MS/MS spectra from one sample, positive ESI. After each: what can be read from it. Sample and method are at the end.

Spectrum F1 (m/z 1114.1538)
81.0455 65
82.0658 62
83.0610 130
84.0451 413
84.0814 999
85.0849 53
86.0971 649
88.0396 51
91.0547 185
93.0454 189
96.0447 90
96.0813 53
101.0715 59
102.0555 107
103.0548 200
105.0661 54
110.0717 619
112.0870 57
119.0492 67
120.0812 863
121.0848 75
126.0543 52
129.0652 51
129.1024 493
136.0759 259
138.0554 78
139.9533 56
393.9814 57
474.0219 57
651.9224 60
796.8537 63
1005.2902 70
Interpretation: Low-mass fragments fit 138.0554 C7H8NO2+, 120.0812 C8H10N+, 112.0870 C5H10N3+, 110.0717 C5H8N3+, 105.0661 C3H9N2O2+, 103.0548 C8H7+, 102.0555 C4H8NO2+, 101.0715 C4H9N2O+, 96.0813 C6H10N+, 96.0447 C5H6NO+, 93.0454 C5H5N2+, 91.0547 C7H7+, 88.0396 C3H6NO2+, 86.0971 C5H12N+, 84.0814 C5H10N+, 84.0451 C4H6NO+, 83.0610 C4H7N2+, 82.0658 C5H8N+, 81.0455 C4H5N2+. Possible markers: 120.0812 (phenylalanine immonium), 110.0717 (histidine immonium), 91.0547 (benzyl or tropylium). No formula scored well. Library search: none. It comes off at 6.1 min.

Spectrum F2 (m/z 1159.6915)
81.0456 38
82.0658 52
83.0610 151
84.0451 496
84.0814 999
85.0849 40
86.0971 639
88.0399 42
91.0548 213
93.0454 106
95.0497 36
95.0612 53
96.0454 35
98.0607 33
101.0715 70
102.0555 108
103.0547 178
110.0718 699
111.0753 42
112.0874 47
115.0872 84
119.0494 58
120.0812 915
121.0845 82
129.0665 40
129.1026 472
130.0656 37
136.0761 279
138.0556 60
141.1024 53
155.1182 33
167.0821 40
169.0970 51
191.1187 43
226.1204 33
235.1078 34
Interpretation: Low-mass fragments fit 138.0556 C7H8NO2+, 136.0761 C8H10NO+, 120.0812 C8H10N+, 115.0872 C5H11N2O+, 110.0718 C5H8N3+, 103.0547 C8H7+, 102.0555 C4H8NO2+, 101.0715 C4H9N2O+, 95.0612 C5H7N2+, 93.0454 C5H5N2+, 91.0548 C7H7+, 86.0971 C5H12N+, 84.0814 C5H10N+, 84.0451 C4H6NO+, 83.0610 C4H7N2+, 82.0658 C5H8N+. Possible markers: 136.0761 (tyrosine immonium), 120.0812 (phenylalanine immonium), 110.0718 (histidine immonium). No formula scored well. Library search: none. It comes off at 6.0 min.

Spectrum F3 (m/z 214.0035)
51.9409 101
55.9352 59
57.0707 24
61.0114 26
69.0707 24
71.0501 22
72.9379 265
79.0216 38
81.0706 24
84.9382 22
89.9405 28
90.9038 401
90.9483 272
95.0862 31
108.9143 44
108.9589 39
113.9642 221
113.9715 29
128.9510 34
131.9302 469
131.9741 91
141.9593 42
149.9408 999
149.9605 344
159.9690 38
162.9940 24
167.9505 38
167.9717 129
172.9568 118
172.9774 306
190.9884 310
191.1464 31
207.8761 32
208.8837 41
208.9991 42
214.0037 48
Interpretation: Likely inorganic or metal-containing ion. It comes off at 6.6 min.

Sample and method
Sample origin: Mus musculus
Acquired on: Q Exactive Plus
Latitude and longitude as deposited: 35.19 N, 97.44 W
Health: influenza
Extract: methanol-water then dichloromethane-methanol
Treatment: influenza A virus infection
Material: plasma
Method: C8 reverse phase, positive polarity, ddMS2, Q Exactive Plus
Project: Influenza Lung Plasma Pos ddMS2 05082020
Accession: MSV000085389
